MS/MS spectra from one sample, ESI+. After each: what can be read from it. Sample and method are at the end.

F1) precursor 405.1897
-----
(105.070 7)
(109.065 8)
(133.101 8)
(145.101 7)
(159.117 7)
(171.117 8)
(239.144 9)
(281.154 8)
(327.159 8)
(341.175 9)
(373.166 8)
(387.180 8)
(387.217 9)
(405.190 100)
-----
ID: Likely formula C22H28O7 ([M+H]+, ion C22H29O7+). A better scan would help confirm this. Observed at 461 s.
Peaks: 105.070: C8H9+; 109.065: C7H9O+; 133.101: C10H13+; 159.117: C12H15+; 171.117: C13H15+; 239.144: C17H19O+; 281.154: C19H21O2+; 327.159: C20H23O4+ (C2H6O3 lost); 341.175: C21H25O4+ (CH2O2 + H2O lost); 373.166: C21H25O6+ (CH4O lost); 387.180: C22H27O6+ (H2O lost); 405.190: precursor

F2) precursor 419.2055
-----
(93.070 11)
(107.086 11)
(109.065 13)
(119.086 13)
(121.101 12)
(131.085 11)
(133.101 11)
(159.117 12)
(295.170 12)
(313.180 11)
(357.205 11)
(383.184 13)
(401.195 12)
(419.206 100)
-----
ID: Composition C23H31O7+; not identified further. A better scan would help confirm this. Observed at 463 s.
Peaks: 93.070: C7H9+; 107.086: C8H11+; 109.065: C7H9O+; 119.086: C9H11+; 121.101: C9H13+; 131.085: C10H11+; 133.101: C10H13+; 159.117: C12H15+; 295.170: C20H23O2+; 313.180: C20H25O3+; 357.205: C22H29O4+ (CH2O3 lost); 401.195: C23H29O6+ (H2O lost); 419.206: precursor

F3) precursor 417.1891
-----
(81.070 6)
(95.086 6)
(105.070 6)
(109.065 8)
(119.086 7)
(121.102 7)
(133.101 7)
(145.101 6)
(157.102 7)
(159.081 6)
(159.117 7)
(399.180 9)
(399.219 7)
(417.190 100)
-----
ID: Composition C23H29O7+; not identified further. A better scan would help confirm this. Observed at 464 s.
Peaks: 81.070: C6H9+; 95.086: C7H11+; 105.070: C8H9+; 109.065: C7H9O+; 119.086: C9H11+; 121.102: C9H13+; 133.101: C10H13+; 157.102: C12H13+; 159.081: C11H11O+; 159.117: C12H15+; 399.180: C23H27O6+ (H2O lost); 417.190: precursor

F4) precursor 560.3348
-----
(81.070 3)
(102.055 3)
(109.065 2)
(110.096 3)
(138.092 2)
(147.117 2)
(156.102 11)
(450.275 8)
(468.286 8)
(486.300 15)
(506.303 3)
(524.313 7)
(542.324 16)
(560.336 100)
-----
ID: Losses from the precursor: H2O to 542.324, 2 H2O to 524.313, 3 H2O to 506.303. Candidate ion formulas, none certain: C28H51NO8P+ (90% of fragment height); C33H47NNaO5+ (90% of fragment height). If right, neutral C28H50NO8P, [M+H]+. Assuming C28H51NO8P+: fragment formulas: 542.324 C28H49NO7P+, 524.313 C28H47NO6P+, 506.303 C28H45NO5P+, 486.300 C25H45NO6P+, 468.286 C25H43NO5P+, 156.102 C8H14NO2+, 147.117 C11H15+, 138.092 C8H12NO+, 110.096 C7H12N+, 109.065 C7H9O+, 102.055 C4H8NO2+, 81.070 C6H9+. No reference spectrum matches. Observed at 470 s.

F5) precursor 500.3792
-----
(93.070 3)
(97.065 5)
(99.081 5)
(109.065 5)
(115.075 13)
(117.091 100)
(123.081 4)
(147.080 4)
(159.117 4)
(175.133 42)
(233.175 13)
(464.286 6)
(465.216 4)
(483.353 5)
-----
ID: [M+NH4]+ of C24H50O9, probably PPG (8), CC(O)COC(C)COC(C)COC(C)COC(C)COC(C)COC(C)COC(C)CO. Observed at 470 s.
Candidates for C24H50O9 [M+NH4]+, with the chance of each: PPG (8), CC(O)COC(C)COC(C)COC(C)COC(C)COC(C)COC(C)COC(C)CO: 0.73; OCCCOCCCOCCCOCCCOCCCOCCCOCCCOCCCO: 0.05; CC(O)COC(C)COC(C)COC(C)COCC(C)OCC(C)OCC(C)OCC(C)O: 0.04; not listed: 0.18
Peaks: 97.065: C6H9O+; 99.081: C6H11O+; 109.065: C7H9O+; 115.075: C6H11O2+; 117.091: C6H13O2+; 123.081: C8H11O+; 175.133: C9H19O3+; 233.175: C12H25O4+; 483.353: C24H51O9+ (NH3 lost)

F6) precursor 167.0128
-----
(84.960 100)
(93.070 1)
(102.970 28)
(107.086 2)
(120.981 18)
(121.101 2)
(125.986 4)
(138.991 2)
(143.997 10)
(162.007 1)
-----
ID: Reads as inorganic or metal-containing ion. Observed at 470 s.

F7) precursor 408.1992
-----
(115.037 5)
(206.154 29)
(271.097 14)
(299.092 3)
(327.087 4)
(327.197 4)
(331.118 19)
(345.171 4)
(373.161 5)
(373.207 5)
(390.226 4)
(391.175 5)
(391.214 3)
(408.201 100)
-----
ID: Composition C19H31NNaO7+; not identified further. Another ion of the same compound would help confirm this. Observed at 472 s.

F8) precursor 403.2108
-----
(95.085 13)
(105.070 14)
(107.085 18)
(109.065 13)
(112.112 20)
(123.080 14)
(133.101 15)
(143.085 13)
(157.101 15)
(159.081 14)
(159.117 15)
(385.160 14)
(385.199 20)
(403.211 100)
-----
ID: Best ion formula, uncertain: C23H31O6+. Observed at 481 s.
Peaks: 95.085: C7H11+; 105.070: C8H9+; 107.085: C8H11+; 109.065: C7H9O+; 123.080: C8H11O+; 133.101: C10H13+; 143.085: C11H11+; 157.101: C12H13+; 159.081: C11H11O+; 159.117: C12H15+; 403.211: precursor

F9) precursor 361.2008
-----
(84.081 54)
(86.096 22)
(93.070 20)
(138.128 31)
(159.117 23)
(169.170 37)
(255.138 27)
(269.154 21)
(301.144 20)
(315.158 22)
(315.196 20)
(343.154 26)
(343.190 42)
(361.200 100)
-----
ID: Losses from the precursor: H2O to 343.190, CH2O2 to 315.196, C2H6O to 315.158. By mass alone: 169.170 C10H21N2+, 159.117 C12H15+, 138.128 C9H16N+, 93.070 C7H9+, 86.096 C5H12N+, 84.081 C5H10N+. Commonly read as 86.096 (leucine or isoleucine immonium), 84.081 (lysine or pipecolate immonium), though other structures fit. Formula: undetermined. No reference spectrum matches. Observed at 482 s.

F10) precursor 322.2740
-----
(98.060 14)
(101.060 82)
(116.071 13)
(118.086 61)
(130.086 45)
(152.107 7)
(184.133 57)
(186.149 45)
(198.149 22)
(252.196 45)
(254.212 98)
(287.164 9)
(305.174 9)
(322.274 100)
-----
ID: Likely formula C20H35NO2 ([M+H]+, ion C20H36NO2+). Observed at 483 s.
Peaks: 98.060: C5H8NO+; 101.060: C5H9O2+; 116.071: C5H10NO2+; 118.086: C5H12NO2+; 130.086: C6H12NO2+; 152.107: C9H14NO+; 184.133: C10H18NO2+; 186.149: C10H20NO2+; 198.149: C11H20NO2+; 252.196: C15H26NO2+ (C5H10 lost); 254.212: C15H28NO2+ (C5H8 lost); 322.274: precursor

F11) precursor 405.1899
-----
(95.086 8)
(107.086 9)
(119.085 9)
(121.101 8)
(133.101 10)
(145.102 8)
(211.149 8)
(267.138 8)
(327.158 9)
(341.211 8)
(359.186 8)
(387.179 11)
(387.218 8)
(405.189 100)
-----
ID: Best ion formula, uncertain: C22H29O7+. Observed at 483 s.
Peaks: 95.086: C7H11+; 107.086: C8H11+; 119.085: C9H11+; 121.101: C9H13+; 133.101: C10H13+; 211.149: C16H19+; 267.138: C18H19O2+; 359.186: C21H27O5+ (CH2O2 lost); 387.179: C22H27O6+ (H2O lost); 405.189: precursor

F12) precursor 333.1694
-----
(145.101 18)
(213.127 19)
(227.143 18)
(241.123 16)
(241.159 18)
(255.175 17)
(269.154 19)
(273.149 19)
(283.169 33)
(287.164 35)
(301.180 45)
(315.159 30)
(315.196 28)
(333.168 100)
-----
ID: Composition C19H25O5+; not identified further. Observed at 484 s.
Peaks: 213.127: C15H17O+; 227.143: C16H19O+; 241.123: C16H17O2+ (C3H8O3 lost); 241.159: C17H21O+ (C2H4O4 lost); 255.175: C18H23O+ (CH2O4 lost); 269.154: C18H21O2+ (CH2O2 + H2O lost); 273.149: C17H21O3+ (C2H4O2 lost); 287.164: C18H23O3+ (CH2O2 lost); 315.159: C19H23O4+ (H2O lost); 333.168: precursor

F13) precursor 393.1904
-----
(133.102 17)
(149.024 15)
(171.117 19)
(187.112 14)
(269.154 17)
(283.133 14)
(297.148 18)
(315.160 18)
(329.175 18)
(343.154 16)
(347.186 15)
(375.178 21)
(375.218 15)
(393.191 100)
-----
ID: Likely formula C21H28O7 ([M+H]+, ion C21H29O7+). Observed at 486 s.
Peaks: 133.102: C10H13+; 149.024: C8H5O3+; 171.117: C13H15+; 187.112: C13H15O+; 269.154: C18H21O2+; 283.133: C18H19O3+; 297.148: C19H21O3+ (C2H8O4 lost); 315.160: C19H23O4+ (C2H6O3 lost); 329.175: C20H25O4+ (CH2O2 + H2O lost); 343.154: C20H23O5+ (CH6O2 lost); 347.186: C20H27O5+ (CH2O2 lost); 393.191: precursor

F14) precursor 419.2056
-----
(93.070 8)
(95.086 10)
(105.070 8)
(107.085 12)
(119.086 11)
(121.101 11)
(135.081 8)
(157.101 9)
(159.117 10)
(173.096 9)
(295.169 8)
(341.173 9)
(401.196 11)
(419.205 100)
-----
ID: Likely formula C23H30O7 ([M+H]+, ion C23H31O7+). Observed at 487 s.
Peaks: 93.070: C7H9+; 95.086: C7H11+; 105.070: C8H9+; 107.085: C8H11+; 119.086: C9H11+; 121.101: C9H13+; 135.081: C9H11O+; 157.101: C12H13+; 159.117: C12H15+; 173.096: C12H13O+; 295.169: C20H23O2+; 401.196: C23H29O6+ (H2O lost); 419.205: precursor

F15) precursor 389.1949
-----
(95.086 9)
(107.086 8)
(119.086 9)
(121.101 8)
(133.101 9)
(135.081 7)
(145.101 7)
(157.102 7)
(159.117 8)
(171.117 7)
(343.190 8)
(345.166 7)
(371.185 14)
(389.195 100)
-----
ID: Best ion formula, uncertain: C22H29O6+. Observed at 488 s.
Peaks: 95.086: C7H11+; 107.086: C8H11+; 119.086: C9H11+; 121.101: C9H13+; 133.101: C10H13+; 135.081: C9H11O+; 157.102: C12H13+; 159.117: C12H15+; 171.117: C13H15+; 343.190: C21H27O4+ (CH2O2 lost); 371.185: C22H27O5+ (H2O lost); 389.195: precursor

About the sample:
Source given for the study: environmental samples
Mass spectrometer: Q Exactive
Preparation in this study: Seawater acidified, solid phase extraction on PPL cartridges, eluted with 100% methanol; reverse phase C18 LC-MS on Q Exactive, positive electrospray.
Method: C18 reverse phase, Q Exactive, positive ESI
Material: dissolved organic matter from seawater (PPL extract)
Extract: solid phase extraction (PPL), methanol
Project: Lab ETNP 2017 and 2018
Keywords: DOM, marine metabolomes
